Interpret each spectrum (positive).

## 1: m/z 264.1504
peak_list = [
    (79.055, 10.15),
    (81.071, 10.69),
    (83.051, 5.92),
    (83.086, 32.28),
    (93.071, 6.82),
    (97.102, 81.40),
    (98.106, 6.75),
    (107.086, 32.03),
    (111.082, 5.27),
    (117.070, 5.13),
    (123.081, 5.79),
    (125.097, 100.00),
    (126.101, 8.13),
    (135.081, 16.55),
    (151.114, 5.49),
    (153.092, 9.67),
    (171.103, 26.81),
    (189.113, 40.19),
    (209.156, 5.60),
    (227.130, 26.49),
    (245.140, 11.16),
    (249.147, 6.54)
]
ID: A weak lead: MG 9:1;O2, C12H22O6, [M+H]+. The selected precursor is its M+1 isotope peak. RT 3.4 min.

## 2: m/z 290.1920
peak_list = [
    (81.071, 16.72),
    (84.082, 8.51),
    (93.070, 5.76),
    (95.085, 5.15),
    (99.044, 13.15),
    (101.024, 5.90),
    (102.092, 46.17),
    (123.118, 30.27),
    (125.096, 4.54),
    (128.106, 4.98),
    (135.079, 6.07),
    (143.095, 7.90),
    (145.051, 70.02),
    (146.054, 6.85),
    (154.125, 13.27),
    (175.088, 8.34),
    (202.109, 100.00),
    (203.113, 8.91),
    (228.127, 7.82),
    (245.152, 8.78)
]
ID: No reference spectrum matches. Formula: undetermined. Low-mass fragments fit 84.082 C5H10N+, 81.071 C6H9+. RT 2.9 min.

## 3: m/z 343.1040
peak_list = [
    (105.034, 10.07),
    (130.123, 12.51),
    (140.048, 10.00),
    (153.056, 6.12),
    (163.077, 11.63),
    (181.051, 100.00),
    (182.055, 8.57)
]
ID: Tentatively COc1cc(C(=O)OCC2OC(O)C(O)C(O)C2O)cc(OC)c1O or a related isomer (C15H20O10, [M+H-H2O]+). RT 3.3 min.
Candidates for C15H20O10 [M+H-H2O]+, with the chance of each: COc1cc(C(=O)OCC2OC(O)C(O)C(O)C2O)cc(OC)c1O (0.30); Benzoic acid + 1O, 2MeO, O-Hex, COc1cc(C(=O)OC2OC(CO)C(O)C(O)C2O)cc(OC)c1O (0.08); COc1cc(C(=O)OC2C(O)OC(CO)C(O)C2O)cc(OC)c1O (0.05); COc1cc(C(=O)OC2C(O)C(O)OC(CO)C2O)cc(OC)c1O (in silico) (0.04); not listed (0.53)

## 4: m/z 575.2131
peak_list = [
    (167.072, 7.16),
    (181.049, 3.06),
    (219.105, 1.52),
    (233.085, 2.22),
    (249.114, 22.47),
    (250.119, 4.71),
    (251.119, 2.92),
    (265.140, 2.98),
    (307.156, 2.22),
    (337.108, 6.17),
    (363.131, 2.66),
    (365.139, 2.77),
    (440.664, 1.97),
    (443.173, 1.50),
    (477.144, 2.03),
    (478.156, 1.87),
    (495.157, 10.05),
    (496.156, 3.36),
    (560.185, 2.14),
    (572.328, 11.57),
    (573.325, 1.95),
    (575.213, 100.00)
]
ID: [M+Na]+ of C27H36O12; probably Lyoniside, COc1cc(C2c3c(cc(OC)c(O)c3OC)CC(CO)C2COC2OCC(O)C(O)C2O)cc(OC)c1O or a near isomer. RT 3.3 min.
Candidates for C27H36O12 [M+Na]+, with the chance of each: Lyoniside, COc1cc(C2c3c(cc(OC)c(O)c3OC)CC(CO)C2COC2OCC(O)C(O)C2O)cc(OC)c1O (0.25); COc1cc(C2c3c(cc(OC)c(OC4OCC(O)C(O)C4O)c3OC)CC(CO)C2CO)cc(OC)c1O (0.05); not listed (0.70)

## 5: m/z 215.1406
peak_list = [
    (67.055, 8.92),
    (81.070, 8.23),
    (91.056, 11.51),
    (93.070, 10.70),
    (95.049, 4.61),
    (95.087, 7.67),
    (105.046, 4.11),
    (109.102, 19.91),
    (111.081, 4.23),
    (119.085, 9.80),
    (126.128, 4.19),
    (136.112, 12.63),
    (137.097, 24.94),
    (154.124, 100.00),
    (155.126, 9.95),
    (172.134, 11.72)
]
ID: Best ion formula, uncertain: C10H19N2O3+. RT 2.9 min.
Candidates for C10H18N2O3 [M+H]+, with the chance of each: 2-[1-[(carbamoylamino)methyl]cyclohexyl]acetic acid, NC(=O)NCC1(CC(=O)O)CCCCC1 (0.23); not listed (0.77)

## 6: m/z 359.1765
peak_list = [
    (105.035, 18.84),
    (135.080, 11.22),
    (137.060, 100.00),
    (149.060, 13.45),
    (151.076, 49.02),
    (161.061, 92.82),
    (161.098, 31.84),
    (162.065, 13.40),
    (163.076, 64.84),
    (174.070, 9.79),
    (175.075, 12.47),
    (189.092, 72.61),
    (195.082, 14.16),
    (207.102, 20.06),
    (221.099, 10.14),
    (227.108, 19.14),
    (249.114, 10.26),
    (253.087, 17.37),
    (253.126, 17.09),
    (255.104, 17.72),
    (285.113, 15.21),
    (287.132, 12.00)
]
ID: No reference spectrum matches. Candidate ion formulas, none certain: C20H24FN2O3+ (score 0.12, explains 93%). RT 3.1 min.

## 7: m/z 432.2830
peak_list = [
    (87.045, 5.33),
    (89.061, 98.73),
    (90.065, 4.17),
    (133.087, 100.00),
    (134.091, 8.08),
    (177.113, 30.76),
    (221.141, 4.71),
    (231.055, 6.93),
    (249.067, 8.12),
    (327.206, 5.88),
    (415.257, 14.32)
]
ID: Likely Nonaethylene glycol, OCCOCCOCCOCCOCCOCCOCCOCCOCCO (C18H38O10, [M+NH4]+). Likely class: Organooxygen compounds. RT 3.0 min.
Candidates for C18H38O10 [M+NH4]+, with the chance of each: Nonaethylene glycol, OCCOCCOCCOCCOCCOCCOCCOCCOCCO (0.86); not listed (0.14)

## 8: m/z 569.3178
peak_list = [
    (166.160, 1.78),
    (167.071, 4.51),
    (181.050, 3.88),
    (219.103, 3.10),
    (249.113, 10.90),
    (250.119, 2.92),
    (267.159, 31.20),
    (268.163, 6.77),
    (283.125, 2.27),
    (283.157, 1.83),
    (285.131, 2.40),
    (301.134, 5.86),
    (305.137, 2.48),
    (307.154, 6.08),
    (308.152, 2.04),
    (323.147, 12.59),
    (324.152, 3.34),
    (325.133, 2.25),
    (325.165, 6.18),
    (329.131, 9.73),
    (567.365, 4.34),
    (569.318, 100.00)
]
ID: [M+Na]+ of C24H50O13; probably dodecaethylene glycol, OCCOCCOCCOCCOCCOCCOCCOCCOCCOCCOCCOCCO or a near isomer. Another ion of the same compound would help confirm this. RT 3.3 min.

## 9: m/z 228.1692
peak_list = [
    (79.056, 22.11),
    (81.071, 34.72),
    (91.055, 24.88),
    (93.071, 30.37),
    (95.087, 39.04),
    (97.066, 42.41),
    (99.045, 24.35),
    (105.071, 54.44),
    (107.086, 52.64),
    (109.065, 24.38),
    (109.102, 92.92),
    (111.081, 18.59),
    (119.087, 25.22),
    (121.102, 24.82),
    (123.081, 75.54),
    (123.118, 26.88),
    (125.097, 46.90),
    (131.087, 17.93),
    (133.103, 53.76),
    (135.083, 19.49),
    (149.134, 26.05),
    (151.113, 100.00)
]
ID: Likely formula C13H22O3 ([M+H]+, ion C13H23O3+). The selected precursor is its M+1 isotope peak. RT 3.4 min.

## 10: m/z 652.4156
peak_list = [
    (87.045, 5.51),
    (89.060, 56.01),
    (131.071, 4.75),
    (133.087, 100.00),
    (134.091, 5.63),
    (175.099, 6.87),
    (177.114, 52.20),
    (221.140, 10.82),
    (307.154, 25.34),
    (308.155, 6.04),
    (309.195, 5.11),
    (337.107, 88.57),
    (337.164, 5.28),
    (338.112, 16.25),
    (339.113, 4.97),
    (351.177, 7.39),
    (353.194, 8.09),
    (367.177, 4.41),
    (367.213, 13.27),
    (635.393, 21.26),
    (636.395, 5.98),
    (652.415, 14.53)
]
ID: [M+NH4]+ of C28H58O15; best candidate, uncertain: HO-PEG14-OH, OCCOCCOCCOCCOCCOCCOCCOCCOCCOCCOCCOCCOCCOCCO. This scan alone may not settle the call. RT 3.5 min.
Candidates for C28H58O15 [M+NH4]+, with the chance of each: HO-PEG14-OH, OCCOCCOCCOCCOCCOCCOCCOCCOCCOCCOCCOCCOCCOCCO (0.60); not listed (0.40)

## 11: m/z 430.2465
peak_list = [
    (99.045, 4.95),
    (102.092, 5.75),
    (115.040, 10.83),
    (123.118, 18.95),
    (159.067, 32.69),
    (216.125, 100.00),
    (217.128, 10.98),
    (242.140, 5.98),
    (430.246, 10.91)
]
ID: Likely COC(=O)CCC(=O)OCCN1C(C)(C)CC(OC(=O)CCC(=O)OC)CC1(C)C (C21H35NO8, [M+H]+). RT 3.4 min.
Candidates for C21H35NO8 [M+H]+, with the chance of each: COC(=O)CCC(=O)OCCN1C(C)(C)CC(OC(=O)CCC(=O)OC)CC1(C)C (0.78); not listed (0.22)

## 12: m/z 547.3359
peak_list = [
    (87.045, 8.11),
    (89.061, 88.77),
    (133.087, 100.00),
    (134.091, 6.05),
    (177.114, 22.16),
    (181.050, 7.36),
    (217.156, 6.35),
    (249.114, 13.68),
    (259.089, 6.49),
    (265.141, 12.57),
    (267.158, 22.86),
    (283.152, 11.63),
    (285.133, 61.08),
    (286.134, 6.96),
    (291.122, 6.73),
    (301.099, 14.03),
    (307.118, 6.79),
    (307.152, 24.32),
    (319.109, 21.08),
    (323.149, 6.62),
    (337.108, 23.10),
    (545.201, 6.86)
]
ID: Likely dodecaethylene glycol, OCCOCCOCCOCCOCCOCCOCCOCCOCCOCCOCCOCCO (C24H50O13, [M+H]+). Likely class: Organooxygen compounds. This scan alone may not settle the call. RT 3.3 min.
Candidates for C24H50O13 [M+H]+, with the chance of each: dodecaethylene glycol, OCCOCCOCCOCCOCCOCCOCCOCCOCCOCCOCCOCCO (0.71); not listed (0.29)

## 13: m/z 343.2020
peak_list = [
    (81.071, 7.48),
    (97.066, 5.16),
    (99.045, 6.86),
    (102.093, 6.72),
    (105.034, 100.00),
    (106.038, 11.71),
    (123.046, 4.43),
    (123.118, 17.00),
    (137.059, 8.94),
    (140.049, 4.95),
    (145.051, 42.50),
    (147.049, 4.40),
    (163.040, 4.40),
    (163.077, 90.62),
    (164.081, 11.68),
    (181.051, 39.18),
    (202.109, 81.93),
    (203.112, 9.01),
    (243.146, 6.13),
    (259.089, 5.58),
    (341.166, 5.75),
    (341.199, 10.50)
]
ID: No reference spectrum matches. Formula: undetermined. Low-mass fragments fit 123.118 C9H15+, 81.071 C6H9+. RT 2.9 min.

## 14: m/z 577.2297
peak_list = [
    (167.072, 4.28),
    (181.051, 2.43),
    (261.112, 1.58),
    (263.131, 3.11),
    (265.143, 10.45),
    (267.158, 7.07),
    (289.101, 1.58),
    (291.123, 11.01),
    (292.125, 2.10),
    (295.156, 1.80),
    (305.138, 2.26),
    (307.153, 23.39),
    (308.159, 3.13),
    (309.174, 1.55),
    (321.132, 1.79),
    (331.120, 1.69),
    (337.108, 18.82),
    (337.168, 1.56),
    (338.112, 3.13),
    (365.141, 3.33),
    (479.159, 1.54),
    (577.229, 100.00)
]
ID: Likely formula C27H38O12 ([M+Na]+, ion C27H38NaO12+). Another ion of the same compound would help confirm this. RT 3.5 min.

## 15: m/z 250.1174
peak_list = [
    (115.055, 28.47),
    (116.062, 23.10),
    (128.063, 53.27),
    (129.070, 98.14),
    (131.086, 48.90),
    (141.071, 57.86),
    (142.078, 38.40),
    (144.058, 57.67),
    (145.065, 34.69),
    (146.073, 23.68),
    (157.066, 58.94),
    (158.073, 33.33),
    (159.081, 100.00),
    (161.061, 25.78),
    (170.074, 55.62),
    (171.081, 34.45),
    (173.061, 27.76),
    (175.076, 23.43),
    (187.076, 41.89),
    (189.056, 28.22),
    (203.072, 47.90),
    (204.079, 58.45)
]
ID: Composition C14H17O4+; not identified further. The selected precursor is its M+1 isotope peak. RT 3.3 min.

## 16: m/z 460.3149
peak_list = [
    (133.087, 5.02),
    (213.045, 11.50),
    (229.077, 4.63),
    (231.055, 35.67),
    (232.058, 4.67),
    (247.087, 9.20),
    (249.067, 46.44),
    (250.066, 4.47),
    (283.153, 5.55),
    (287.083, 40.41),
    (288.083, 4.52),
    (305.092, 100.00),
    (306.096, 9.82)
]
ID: Best ion formula, uncertain: C20H46NO10+. This scan alone may not settle the call. Some main peaks are unassigned, so the spectrum may be mixed. RT 3.0 min.

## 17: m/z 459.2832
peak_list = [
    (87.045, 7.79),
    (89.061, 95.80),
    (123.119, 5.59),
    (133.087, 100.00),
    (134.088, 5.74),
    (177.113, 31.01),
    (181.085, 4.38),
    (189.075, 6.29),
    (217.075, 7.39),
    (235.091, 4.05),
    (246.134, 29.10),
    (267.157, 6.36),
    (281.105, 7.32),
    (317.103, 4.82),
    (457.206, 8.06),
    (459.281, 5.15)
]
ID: Likely decaethylene glycol, OCCOCCOCCOCCOCCOCCOCCOCCOCCOCCO (C20H42O11, [M+H]+). Likely class: Organooxygen compounds. RT 3.1 min.
Candidates for C20H42O11 [M+H]+, with the chance of each: decaethylene glycol, OCCOCCOCCOCCOCCOCCOCCOCCOCCOCCO (0.83); not listed (0.17)

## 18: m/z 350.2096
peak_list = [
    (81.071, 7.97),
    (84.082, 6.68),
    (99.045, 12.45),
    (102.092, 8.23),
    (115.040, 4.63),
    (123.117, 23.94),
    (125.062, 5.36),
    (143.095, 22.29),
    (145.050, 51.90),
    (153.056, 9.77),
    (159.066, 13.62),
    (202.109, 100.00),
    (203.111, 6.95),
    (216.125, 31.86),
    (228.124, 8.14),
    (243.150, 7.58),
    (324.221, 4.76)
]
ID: Likely formula C18H27N3O4 ([M+H]+, ion C18H28N3O4+). This scan alone may not settle the call. RT 3.2 min.
Candidates for C18H27N3O4 [M+H]+, with the chance of each: Ile-Ala-Phe, CCC(C)C(N)C(=O)NC(C)C(=O)NC(Cc1ccccc1)C(=O)O (0.45); Leu-Ala-Phe, CC(C)CC(N)C(=O)NC(C)C(=O)NC(Cc1ccccc1)C(=O)O (0.04); not listed (0.51)

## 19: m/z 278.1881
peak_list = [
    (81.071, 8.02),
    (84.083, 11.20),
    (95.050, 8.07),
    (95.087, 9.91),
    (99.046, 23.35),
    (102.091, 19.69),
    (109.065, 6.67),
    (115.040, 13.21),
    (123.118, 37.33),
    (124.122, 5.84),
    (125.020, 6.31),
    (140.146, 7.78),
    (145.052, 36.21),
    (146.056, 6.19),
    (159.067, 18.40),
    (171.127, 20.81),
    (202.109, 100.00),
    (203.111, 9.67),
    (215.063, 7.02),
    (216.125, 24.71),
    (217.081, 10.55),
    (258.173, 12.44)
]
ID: Best ion formula, uncertain: C15H24N3O2+. Likely class: Carboxylic acids and derivatives. This scan alone may not settle the call. RT 3.0 min.

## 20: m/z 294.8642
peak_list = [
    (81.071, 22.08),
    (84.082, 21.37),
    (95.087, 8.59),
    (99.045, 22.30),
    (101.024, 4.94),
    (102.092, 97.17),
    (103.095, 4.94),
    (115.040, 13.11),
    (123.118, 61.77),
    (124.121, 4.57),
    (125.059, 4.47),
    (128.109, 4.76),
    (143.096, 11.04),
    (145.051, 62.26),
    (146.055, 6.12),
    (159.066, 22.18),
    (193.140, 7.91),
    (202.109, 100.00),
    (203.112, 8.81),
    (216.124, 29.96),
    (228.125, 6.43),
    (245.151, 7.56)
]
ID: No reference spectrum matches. Formula: undetermined. Low-mass fragments fit 84.082 C5H10N+, 81.071 C6H9+. RT 3.1 min.

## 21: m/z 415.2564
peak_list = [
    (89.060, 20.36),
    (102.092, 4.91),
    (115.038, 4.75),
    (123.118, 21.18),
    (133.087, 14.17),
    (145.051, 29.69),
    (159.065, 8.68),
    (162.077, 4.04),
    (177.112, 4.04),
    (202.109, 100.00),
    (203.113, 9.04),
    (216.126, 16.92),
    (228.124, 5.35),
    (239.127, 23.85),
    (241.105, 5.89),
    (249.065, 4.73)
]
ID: Best ion formula, uncertain: C18H39O10+. Some main peaks are unassigned, so the spectrum may be mixed. RT 3.0 min.

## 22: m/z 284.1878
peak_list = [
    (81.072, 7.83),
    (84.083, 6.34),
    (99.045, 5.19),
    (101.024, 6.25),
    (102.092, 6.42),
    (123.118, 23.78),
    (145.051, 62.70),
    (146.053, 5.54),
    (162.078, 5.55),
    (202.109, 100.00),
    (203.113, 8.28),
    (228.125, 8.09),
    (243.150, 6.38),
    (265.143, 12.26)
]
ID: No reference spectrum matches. Formula: undetermined. Low-mass fragments fit 84.083 C5H10N+, 81.072 C6H9+. RT 3.0 min.

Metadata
Organism: Homo sapiens
Instrument: maXis
Preparation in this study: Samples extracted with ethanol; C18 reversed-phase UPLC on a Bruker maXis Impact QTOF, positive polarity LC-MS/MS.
Material: oral cavity swab
Clinical group: healthy late preterm infant
Method: C18 RP-UPLC maXis Impact positive mode
Tags: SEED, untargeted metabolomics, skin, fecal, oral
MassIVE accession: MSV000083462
